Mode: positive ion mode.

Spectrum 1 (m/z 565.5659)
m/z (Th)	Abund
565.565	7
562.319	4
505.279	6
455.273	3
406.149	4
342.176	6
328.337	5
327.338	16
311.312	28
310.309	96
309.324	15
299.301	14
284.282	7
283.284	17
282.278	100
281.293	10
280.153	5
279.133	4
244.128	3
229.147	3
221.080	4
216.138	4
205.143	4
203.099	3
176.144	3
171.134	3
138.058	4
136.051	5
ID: Ion formula C36H73N2O2+; adduct and structure open. This scan alone may not settle the call. RT 9.1 min.

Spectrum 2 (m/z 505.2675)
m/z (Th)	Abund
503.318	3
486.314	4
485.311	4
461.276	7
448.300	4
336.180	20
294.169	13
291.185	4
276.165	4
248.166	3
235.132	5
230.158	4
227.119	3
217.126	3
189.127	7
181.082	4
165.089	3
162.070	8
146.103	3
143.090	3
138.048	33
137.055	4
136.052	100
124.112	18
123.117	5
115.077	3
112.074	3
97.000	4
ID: Low-mass fragments fit 124.112 C8H14N+, 123.117 C9H15+. RT 9.3 min.

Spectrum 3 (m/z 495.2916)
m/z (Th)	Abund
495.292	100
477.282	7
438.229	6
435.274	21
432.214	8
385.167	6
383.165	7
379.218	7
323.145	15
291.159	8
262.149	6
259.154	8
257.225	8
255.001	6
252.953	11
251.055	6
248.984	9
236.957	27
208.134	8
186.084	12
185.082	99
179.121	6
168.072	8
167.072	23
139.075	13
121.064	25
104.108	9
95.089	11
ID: Low-mass fragments fit 121.064 C8H9O+. RT 9.3 min.

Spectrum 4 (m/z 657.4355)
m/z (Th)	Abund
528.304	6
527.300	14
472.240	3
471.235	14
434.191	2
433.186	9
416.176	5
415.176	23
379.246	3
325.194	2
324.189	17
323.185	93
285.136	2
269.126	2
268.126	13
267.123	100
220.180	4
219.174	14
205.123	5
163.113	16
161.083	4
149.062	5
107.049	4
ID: Tentatively CC(C)(C)c1cc(CCC(=O)OCC(CO)(CO)COC(=O)CCc2cc(C(C)(C)C)c(O)c(C(C)(C)C)c2)cc(C(C)(C)C)c1O (C39H60O8, [M+H]+). Class: Benzene and substituted derivatives. RT 9.4 min.
Structure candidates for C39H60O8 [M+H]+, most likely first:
  CC(C)(C)c1cc(CCC(=O)OCC(CO)(CO)COC(=O)CCc2cc(C(C)(C)C)c(O)c(C(C)(C)C)c2)cc(C(C)(C)C)c1O 65%
  CC(C)(C)c1cc(CCC(=O)OCC(C)(COC(=O)CCc2cc(C(C)(C)C)c(O)c(C(C)(C)C)c2)C(O)O)cc(C(C)(C)C)c1O 7%
  none of these 28%
Peak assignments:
  163.113 = C11H15O+
  205.123 = C13H17O2+
  219.174 = C15H23O+
  267.123 = C14H19O5+
  323.185 = C18H27O5+
  415.176 = C23H27O7+
  433.186 = C23H29O8+
  527.300 = C31H43O7+

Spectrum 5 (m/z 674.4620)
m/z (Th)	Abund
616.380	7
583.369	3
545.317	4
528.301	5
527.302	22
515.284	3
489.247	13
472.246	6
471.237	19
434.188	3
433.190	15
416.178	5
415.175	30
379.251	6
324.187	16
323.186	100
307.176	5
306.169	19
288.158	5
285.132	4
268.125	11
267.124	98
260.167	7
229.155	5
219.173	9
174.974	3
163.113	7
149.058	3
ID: [M+NH4]+ of C39H60O8, probably CC(C)(C)c1cc(CCC(=O)OCC(CO)(CO)COC(=O)CCc2cc(C(C)(C)C)c(O)c(C(C)(C)C)c2)cc(C(C)(C)C)c1O. RT 9.4 min.

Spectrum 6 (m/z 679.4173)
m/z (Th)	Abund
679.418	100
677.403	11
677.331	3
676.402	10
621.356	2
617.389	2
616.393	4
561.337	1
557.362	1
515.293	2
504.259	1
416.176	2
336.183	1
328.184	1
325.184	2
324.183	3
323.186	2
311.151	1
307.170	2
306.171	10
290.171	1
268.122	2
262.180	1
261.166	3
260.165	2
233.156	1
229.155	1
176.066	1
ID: Ion formula C39H60NaO8+; adduct and structure open. This ion alone may not settle the call. RT 9.4 min.

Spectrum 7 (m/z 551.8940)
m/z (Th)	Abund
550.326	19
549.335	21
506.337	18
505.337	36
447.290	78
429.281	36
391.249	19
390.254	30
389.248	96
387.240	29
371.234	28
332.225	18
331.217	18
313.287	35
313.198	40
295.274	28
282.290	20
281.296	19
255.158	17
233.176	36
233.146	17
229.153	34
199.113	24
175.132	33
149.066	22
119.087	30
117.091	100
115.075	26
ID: Low-mass fragments fit 117.091 C6H13O2+, 115.075 C6H11O2+. RT 9.5 min.

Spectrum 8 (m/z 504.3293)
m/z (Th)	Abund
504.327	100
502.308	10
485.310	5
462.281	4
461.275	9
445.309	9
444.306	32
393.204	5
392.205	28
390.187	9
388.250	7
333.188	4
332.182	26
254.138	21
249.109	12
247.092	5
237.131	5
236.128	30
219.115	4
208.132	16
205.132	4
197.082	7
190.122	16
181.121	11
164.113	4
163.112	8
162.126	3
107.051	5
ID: Ion formula probably C27H47NNaO6+. RT 9.5 min.
Peak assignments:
  163.112 = C11H15O+
  190.122 = C12H16NO+
  197.082 = C10H13O4+
  208.132 = C10H19NNaO2+
  236.128 = C13H18NO3+
  249.109 = C12H18NaO4+
  254.138 = C13H20NO4+
  332.182 = C17H27NNaO4+
  392.205 = C19H31NNaO6+
  461.275 = C24H40NNaO6+•
  504.327 = precursor

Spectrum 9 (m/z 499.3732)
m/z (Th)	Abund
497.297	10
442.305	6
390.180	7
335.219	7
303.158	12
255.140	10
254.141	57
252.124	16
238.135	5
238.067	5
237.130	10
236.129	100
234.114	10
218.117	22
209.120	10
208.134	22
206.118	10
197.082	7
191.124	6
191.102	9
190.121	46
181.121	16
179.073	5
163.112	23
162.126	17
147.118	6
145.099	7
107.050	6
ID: Ion formula probably C27H51N2O6+. RT 9.6 min.
Peak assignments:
  163.112 = C11H15O+
  191.102 = C7H15N2O4+
  206.118 = C12H16NO2+
  218.117 = C13H16NO2+
  236.129 = C13H18NO3+
  252.124 = C13H18NO4+
  254.141 = C16H18N2O+•
  335.219 = C15H31N2O6+

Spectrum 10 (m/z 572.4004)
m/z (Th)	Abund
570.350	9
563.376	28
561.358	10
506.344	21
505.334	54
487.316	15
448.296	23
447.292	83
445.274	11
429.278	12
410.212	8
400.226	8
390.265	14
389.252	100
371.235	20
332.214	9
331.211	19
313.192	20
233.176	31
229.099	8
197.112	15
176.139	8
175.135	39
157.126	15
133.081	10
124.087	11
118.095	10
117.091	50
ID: Ion formula probably C27H58NO11+. This spectrum alone may not be enough to confirm it. Much of the strong signal is not assigned to this ion. RT 9.6 min.

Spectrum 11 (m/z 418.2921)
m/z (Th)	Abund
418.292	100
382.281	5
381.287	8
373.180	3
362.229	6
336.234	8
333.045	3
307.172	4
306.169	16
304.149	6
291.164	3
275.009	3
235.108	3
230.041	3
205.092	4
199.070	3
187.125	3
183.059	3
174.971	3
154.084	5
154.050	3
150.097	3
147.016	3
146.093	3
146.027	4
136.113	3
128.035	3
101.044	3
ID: Low-mass fragments fit 154.050 C7H8NO3+, 146.093 C5H12N3O2+, 128.035 C5H6NO3+. RT 9.7 min.

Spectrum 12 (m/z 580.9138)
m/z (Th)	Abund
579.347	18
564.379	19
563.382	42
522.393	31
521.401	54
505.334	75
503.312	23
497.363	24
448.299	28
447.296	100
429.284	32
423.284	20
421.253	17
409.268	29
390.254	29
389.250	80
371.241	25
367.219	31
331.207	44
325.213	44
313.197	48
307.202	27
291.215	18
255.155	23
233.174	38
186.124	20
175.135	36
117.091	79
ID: Low-mass fragments fit 117.091 C6H13O2+. RT 9.7 min.

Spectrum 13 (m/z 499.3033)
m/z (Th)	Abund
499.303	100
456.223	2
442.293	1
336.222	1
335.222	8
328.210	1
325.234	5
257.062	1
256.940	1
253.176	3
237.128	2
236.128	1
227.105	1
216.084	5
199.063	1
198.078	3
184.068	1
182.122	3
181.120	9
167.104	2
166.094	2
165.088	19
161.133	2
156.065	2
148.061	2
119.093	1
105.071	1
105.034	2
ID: Low-mass fragments fit 161.133 C12H17+, 156.065 C7H10NO3+, 148.061 C5H10NO4+. RT 9.7 min.

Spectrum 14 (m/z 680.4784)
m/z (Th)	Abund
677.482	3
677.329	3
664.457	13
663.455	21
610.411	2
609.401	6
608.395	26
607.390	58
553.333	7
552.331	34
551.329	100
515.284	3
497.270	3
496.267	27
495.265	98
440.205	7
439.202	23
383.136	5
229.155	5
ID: [M+NH4]+ of C42H63O4P, probably Tris(2,4-di-tert-butylphenyl)phosphate, CC(C)(C)c1ccc(OP(=O)(Oc2ccc(C(C)(C)C)cc2C(C)(C)C)Oc2ccc(C(C)(C)C)cc2C(C)(C)C)c(C(C)(C)C)c1. Class: Organic phosphoric acids and derivatives. RT 9.7 min.
Structure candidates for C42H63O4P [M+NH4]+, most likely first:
  Tris(2,4-di-tert-butylphenyl)phosphate, CC(C)(C)c1ccc(OP(=O)(Oc2ccc(C(C)(C)C)cc2C(C)(C)C)Oc2ccc(C(C)(C)C)cc2C(C)(C)C)c(C(C)(C)C)c1 80%
  none of these 20%
Peak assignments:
  439.202 = C26H32O4P+
  495.265 = C30H40O4P+
  551.329 = C34H48O4P+
  607.390 = C38H56O4P+ loss of C4H11N
  663.455 = C42H64O4P+ loss of NH3

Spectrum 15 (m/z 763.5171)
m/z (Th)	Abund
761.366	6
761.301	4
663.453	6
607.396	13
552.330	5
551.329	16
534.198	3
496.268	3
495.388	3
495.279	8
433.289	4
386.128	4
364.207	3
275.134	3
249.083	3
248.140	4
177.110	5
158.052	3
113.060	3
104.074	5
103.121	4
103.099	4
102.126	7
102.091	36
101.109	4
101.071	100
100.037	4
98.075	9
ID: Low-mass fragments fit 102.091 C5H12NO+, 101.071 C4H9N2O+. RT 9.8 min.

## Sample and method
Species: Cutibacterium acnes
Acquired on: maXis
Preparation in this study: XAD16 resin extracted with methanol, freeze-dried and resuspended; UPLC (Kinetex C18 50x2.1 mm) with maXis Q-TOF, ESI positive, MS/MS.
Strain: KPA171202
Medium: BHI with XAD16
Material: culture XAD16 extract
Treatment: monoculture
Extract: methanol-water (4:1)
Setting: anaerobic
Method: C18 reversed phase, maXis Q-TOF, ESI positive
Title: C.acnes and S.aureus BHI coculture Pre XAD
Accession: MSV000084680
